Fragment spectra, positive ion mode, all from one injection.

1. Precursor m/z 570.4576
strong (>30%): 89.0603 [C4H9O2+] 133.0861 [C6H13O3+]
medium (5-30%): 216.9479 74.0971 177.1124 [C8H17O4+] 216.9563 216.9576 216.9500 303.3295 216.9515 216.9549 57.0706 [C4H9+] 216.9588
weak (<5%): 216.9533 107.0707 [C4H11O3+] 85.1018 71.0862 87.0446 216.9460 103.0394 371.2278 90.9772
Ion formula probably C29H64NO9+. Class: Organooxygen compounds. RT = 34.1 min

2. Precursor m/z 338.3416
strong (>30%): 97.1017 [C7H13+] 83.0861 [C6H11+] 69.0706 [C5H9+] 81.0705 [C6H9+] 212.9724 95.0860 [C7H11+] 338.3417 [C22H44NO+ precursor] 71.0862 [C5H11+] 109.1016 [C8H13+] 57.0706 [C4H9+] 93.0372 111.1172 [C8H15+] 135.1170 [C10H15+] 121.1015 [C9H13+] 217.9906
medium (5-30%): 67.0549 [C5H7+] 85.1018 [C6H13+] 114.0917 [C6H12NO+] 149.1327 [C11H17+] 303.3046 [C22H39+ (H2O + NH3 lost)] 100.0761 [C5H10NO+] 93.0704 [C7H9+]
A weak lead: FA 22:1 amide, C22H43NO, [M+H]+. RT = 34.0 min

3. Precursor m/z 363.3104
strong (>30%): 89.0602 57.0706 [C4H9+]
medium (5-30%): 71.0862 [C5H11+] 133.0860 85.1017 [C6H13+] 90.9771 107.0706 [C4H11O3+]
weak (<5%): 195.1228 [C8H19O5+] 73.0654 90.0636 151.0966 219.1054 219.1037 158.9642 177.1122
Likely 3,6,9,12-Tetraoxatetracosan-1-ol, CCCCCCCCCCCCOCCOCCOCCOCCO or a close isomer (C20H42O5, [M+H]+). Class: Organooxygen compounds. RT = 34.5 min.
Structure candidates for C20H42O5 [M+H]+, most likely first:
3,6,9,12-Tetraoxatetracosan-1-ol, CCCCCCCCCCCCOCCOCCOCCOCCO, p=0.89
other, p=0.11

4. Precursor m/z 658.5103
strong (>30%): 89.0603 [C4H9O2+] 133.0861 [C6H13O3+]
medium (5-30%): 177.1123 [C8H17O4+] 87.0446 [C4H7O2+]
weak (<5%): 219.0910 131.0705
Likely formula C33H68O11 ([M+NH4]+, ion C33H72NO11+). Class: Organooxygen compounds. RT = 34.6 min.
Structure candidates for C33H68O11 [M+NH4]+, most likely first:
C13-Alcohol-10-ethoxylate, CCCCCCCCCCCCCOCCOCCOCCOCCOCCOCCOCCOCCOCCOCCO, p=0.23
CCCCCCCCCCCC(C)OCCOCCOCCOCCOCCOCCOCCOCCOCCOCCO, p=0.20
CC(C)CCCCCCCCCCOCCOCCOCCOCCOCCOCCOCCOCCOCCOCCO, p=0.05
other, p=0.52

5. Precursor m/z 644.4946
strong (>30%): 89.0602 [C4H9O2+] 133.0861 [C6H13O3+]
medium (5-30%): 71.0862 [C5H11+] 57.0706 [C4H9+] 177.1122 [C8H17O4+] 217.1647 85.1017 [C6H13+] 87.0446 [C4H7O2+] 217.1728 217.1740
weak (<5%): 217.1715 73.0654 [C4H9O+] 303.3298 217.1667 117.0913 [C6H13O2+] 217.1626 217.1699 217.1682 74.0971
[M+NH4]+ of C32H66O11; a weak lead is CCCCCCCCCCCCOCCOCCOCCOCCOCCOCCOCCOCCOCCOCCO or something close to it. Class: Organooxygen compounds. RT = 34.1 min.
Structure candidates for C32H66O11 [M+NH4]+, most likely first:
CCCCCCCCCCCCOCCOCCOCCOCCOCCOCCOCCOCCOCCOCCO, p=0.32
other, p=0.68

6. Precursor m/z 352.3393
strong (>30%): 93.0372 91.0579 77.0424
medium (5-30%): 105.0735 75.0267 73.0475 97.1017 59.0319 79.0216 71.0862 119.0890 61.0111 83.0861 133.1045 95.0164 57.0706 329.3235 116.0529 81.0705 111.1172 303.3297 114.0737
Fragments with one fitting formula: 111.1172 C8H15+, 97.1017 C7H13+, 83.0861 C6H11+, 81.0705 C6H9+. No confident formula. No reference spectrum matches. RT = 34.6 min

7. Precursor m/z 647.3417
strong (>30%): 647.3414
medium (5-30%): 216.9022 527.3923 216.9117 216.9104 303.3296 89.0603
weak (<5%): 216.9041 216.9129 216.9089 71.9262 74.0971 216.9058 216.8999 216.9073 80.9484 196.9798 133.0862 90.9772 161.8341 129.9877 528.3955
Fragments with one fitting formula: 133.0862 C6H13O3+, 89.0603 C4H9O2+. Commonly read as 89.0603 (polyethylene glycol unit), though other structures fit. No confident formula. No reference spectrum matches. RT = 34.7 min

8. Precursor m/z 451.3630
strong (>30%): 89.0602 57.0706 [C4H9+]
medium (5-30%): 133.0861 71.0862 [C5H11+] 85.1018 [C6H13+] 74.0971
weak (<5%): 73.0655 [C4H9O+] 177.1123 218.7955 218.7934 87.0446 218.8247 90.0636 69.0706
[M+H]+ of C24H50O7; a weak lead is Hexaethylene glycol monododecyl ether, CCCCCCCCCCCCOCCOCCOCCOCCOCCOCCO or something close to it. Class: Organooxygen compounds. RT = 34.3 min.
Structure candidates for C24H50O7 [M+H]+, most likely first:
Hexaethylene glycol monododecyl ether, CCCCCCCCCCCCOCCOCCOCCOCCOCCOCCO, p=0.55
other, p=0.45

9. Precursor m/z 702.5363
strong (>30%): 89.0603 [C4H9O2+] 133.0861 [C6H13O3+]
medium (5-30%): 177.1123 [C8H17O4+] 87.0446 [C4H7O2+]
weak (<5%): 226.9516 90.0636 107.0707 131.0704
Ion formula probably C35H76NO12+. RT = 34.5 min.
Structure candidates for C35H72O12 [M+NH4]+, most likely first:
CCCCCCCCCCCCCOCCOCCOCCOCCOCCOCCOCCOCCOCCOCCOCCO, p=0.41
other, p=0.59

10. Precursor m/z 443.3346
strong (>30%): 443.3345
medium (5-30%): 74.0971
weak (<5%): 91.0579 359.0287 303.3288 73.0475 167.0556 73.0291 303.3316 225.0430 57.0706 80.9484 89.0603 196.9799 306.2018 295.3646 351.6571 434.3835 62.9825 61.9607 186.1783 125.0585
Ion formula probably C23H48NaO6+. This ion alone may not settle the call. RT = 35.0 min

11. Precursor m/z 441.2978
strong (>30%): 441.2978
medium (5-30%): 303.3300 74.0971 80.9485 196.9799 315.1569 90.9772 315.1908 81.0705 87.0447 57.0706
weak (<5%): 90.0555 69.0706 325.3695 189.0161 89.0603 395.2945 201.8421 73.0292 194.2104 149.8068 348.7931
Ion formula probably C26H42NaO4+. The call may need more than this one scan. RT = 34.9 min

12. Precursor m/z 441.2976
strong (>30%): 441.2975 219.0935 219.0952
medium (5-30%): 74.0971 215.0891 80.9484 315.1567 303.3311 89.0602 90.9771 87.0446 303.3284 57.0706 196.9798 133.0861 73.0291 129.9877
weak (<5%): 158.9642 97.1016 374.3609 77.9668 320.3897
Ion formula probably C26H42NaO4+. The call may need more than this one scan. RT = 34.0 min

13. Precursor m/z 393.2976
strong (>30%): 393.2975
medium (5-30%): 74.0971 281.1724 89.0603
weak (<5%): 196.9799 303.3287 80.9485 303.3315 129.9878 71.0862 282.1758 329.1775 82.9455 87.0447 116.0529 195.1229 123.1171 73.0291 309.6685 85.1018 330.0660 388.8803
Likely formula C22H42O4 ([M+Na]+, ion C22H42NaO4+). RT = 34.8 min

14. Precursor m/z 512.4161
strong (>30%): 89.0603 [C4H9O2+] 133.0861 [C6H13O3+]
medium (5-30%): 217.1326 177.1123 [C8H17O4+] 217.1405 217.1393 74.0971 71.0862 [C5H11+] 217.1418 256.2637 [C16H34NO+] 303.3311 217.1378 85.1018 [C6H13+] 57.0706 [C4H9+]
weak (<5%): 327.2014 [C14H31O8+] 217.1306 283.2632 217.1362 217.1346 87.0446 107.0707 303.3283
[M+NH4]+ of C26H54O8; a weak lead is Dodecylheptaglycol, CCCCCCCCCCCCOCCOCCOCCOCCOCCOCCOCCO or something close to it. Class: Organooxygen compounds. RT = 34.8 min.
Structure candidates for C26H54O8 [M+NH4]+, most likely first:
Dodecylheptaglycol, CCCCCCCCCCCCOCCOCCOCCOCCOCCOCCOCCO, p=0.59
other, p=0.41

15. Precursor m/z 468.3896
strong (>30%): 89.0602 133.0861
medium (5-30%): 71.0862 [C5H11+] 57.0706 [C4H9+] 85.1018 [C6H13+] 177.1123 73.0654 [C4H9O+]
weak (<5%): 283.1752 107.0707 90.0636 99.1173 97.1017
[M+NH4]+ of C24H50O7; a weak lead is Hexaethylene glycol monododecyl ether, CCCCCCCCCCCCOCCOCCOCCOCCOCCOCCO or something close to it. Class: Organooxygen compounds. RT = 34.4 min.
Structure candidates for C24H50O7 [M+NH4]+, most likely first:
Hexaethylene glycol monododecyl ether, CCCCCCCCCCCCOCCOCCOCCOCCOCCOCCO, p=0.56
other, p=0.44

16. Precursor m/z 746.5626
strong (>30%): 89.0603 [C4H9O2+] 133.0861 [C6H13O3+]
medium (5-30%): 87.0446 [C4H7O2+] 177.1123 [C8H17O4+]
weak (<5%): 134.0894 90.0636 131.0705 303.3304 107.0707
Likely formula C37H76O13 ([M+NH4]+, ion C37H80NO13+). Class: Organooxygen compounds. RT = 34.5 min.
Structure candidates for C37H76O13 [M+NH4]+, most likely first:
CCCCCCCCCCCCCOCCOCCOCCOCCOCCOCCOCCOCCOCCOCCOCCOCCO, p=0.46
CC(C)CCCCCCCCCCOCCOCCOCCOCCOCCOCCOCCOCCOCCOCCOCCOCCO, p=0.04
other, p=0.50

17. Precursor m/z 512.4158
strong (>30%): 89.0602 [C4H9O2+] 133.0860 [C6H13O3+]
medium (5-30%): 71.0862 [C5H11+] 57.0706 [C4H9+] 85.1017 [C6H13+] 177.1122 [C8H17O4+] 73.0654 [C4H9O+]
weak (<5%): 87.0446 99.1173 117.0913 90.0636 107.0706 97.1016
[M+NH4]+ of C26H54O8; a weak lead is Dodecylheptaglycol, CCCCCCCCCCCCOCCOCCOCCOCCOCCOCCOCCO or something close to it. Class: Organooxygen compounds. RT = 34.2 min.
Structure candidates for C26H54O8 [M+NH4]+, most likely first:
Dodecylheptaglycol, CCCCCCCCCCCCOCCOCCOCCOCCOCCOCCOCCO, p=0.54
other, p=0.46

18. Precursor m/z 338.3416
strong (>30%): 83.0861 [C6H11+] 69.0706 [C5H9+] 97.1017 [C7H13+] 338.3418 [C22H44NO+ precursor] 212.9724 81.0705 [C6H9+] 57.0706 [C4H9+] 95.0861 [C7H11+] 71.0862 [C5H11+] 111.1172 [C8H15+] 109.1016 [C8H13+] 85.1018 [C6H13+] 135.1170 [C10H15+] 114.0917 [C6H12NO+] 121.1015 [C9H13+]
medium (5-30%): 303.3047 [C22H39+ (H2O + NH3 lost)] 154.9693 218.2156 149.1327 [C11H17+] 93.0372 238.9517 93.0704 [C7H9+]
A weak lead: FA 22:1 amide, C22H43NO, [M+H]+. RT = 34.9 min

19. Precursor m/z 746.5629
strong (>30%): 89.0603 [C4H9O2+] 133.0862 [C6H13O3+]
medium (5-30%): 177.1124 [C8H17O4+] 87.0447 [C4H7O2+]
weak (<5%): 131.0705 303.3289 130.0865
Likely formula C37H76O13 ([M+NH4]+, ion C37H80NO13+). Class: Organooxygen compounds. RT = 34.9 min.
Structure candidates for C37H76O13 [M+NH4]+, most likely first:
CCCCCCCCCCCCCOCCOCCOCCOCCOCCOCCOCCOCCOCCOCCOCCOCCO, p=0.46
CC(C)CCCCCCCCCCOCCOCCOCCOCCOCCOCCOCCOCCOCCOCCOCCOCCO, p=0.04
other, p=0.50

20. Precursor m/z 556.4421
strong (>30%): 89.0603 [C4H9O2+] 133.0861 [C6H13O3+]
medium (5-30%): 71.0862 [C5H11+] 57.0706 [C4H9+] 85.1018 [C6H13+] 177.1123 [C8H17O4+] 73.0655 [C4H9O+]
weak (<5%): 90.0636 117.0913 [C6H13O2+] 87.0446 107.0707 97.1017 134.0895
Likely Octaethylene glycol monododecyl ether, CCCCCCCCCCCCOCCOCCOCCOCCOCCOCCOCCOCCO or a close isomer (C28H58O9, [M+NH4]+). Class: Organooxygen compounds. RT = 34.2 min.
Structure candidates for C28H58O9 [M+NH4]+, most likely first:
Octaethylene glycol monododecyl ether, CCCCCCCCCCCCOCCOCCOCCOCCOCCOCCOCCOCCO, p=0.74
other, p=0.26

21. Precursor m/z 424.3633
strong (>30%): 89.0603 133.0861
medium (5-30%): 71.0862 [C5H11+] 57.0706 [C4H9+] 85.1018 [C6H13+] 239.1490 [C10H23O6+] 177.1123
weak (<5%): 90.9772 151.0966 303.3298 73.0655 195.1229 90.0636 83.0861 74.0971 407.3365
[M+NH4]+ of C22H46O6; a weak lead is Laureth-5, CCCCCCCCCCCCOCCOCCOCCOCCOCCO or something close to it. Class: Organooxygen compounds. RT = 34.4 min.
Structure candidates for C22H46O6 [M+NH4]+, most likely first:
Laureth-5, CCCCCCCCCCCCOCCOCCOCCOCCOCCO, p=0.69
CCCCCC(C)CCCCCOCCOCCOCCOCCOCCO, p=0.07
CCCCCCCCC(C)CCOCCOCCOCCOCCOCCO, p=0.06
CCCCCCC(C)CCCCOCCOCCOCCOCCOCCO, p=0.03
other, p=0.15

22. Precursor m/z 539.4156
strong (>30%): 89.0602 [C4H9O2+] 133.0860 [C6H13O3+]
medium (5-30%): 71.0862 [C5H11+] 74.0970 57.0706 [C4H9+] 85.1017 [C6H13+] 219.1014 [C13H15O3+] 177.1122 [C8H17O4+] 219.0996 73.0654 [C4H9O+]
weak (<5%): 87.0446 117.0913 90.0636 219.0984 80.9484
Likely Octaethylene glycol monododecyl ether, CCCCCCCCCCCCOCCOCCOCCOCCOCCOCCOCCOCCO or a close isomer (C28H58O9, [M+H]+). Class: Organooxygen compounds. RT = 34.0 min.
Structure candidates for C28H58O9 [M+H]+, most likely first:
Octaethylene glycol monododecyl ether, CCCCCCCCCCCCOCCOCCOCCOCCOCCOCCOCCOCCO, p=0.71
other, p=0.29

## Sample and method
Organism: Vipera
Mass spectrometer: Q Exactive HF
Preparation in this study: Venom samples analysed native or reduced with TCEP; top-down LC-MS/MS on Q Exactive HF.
Run details: material: venom; treatment: native (not reduced)
Study: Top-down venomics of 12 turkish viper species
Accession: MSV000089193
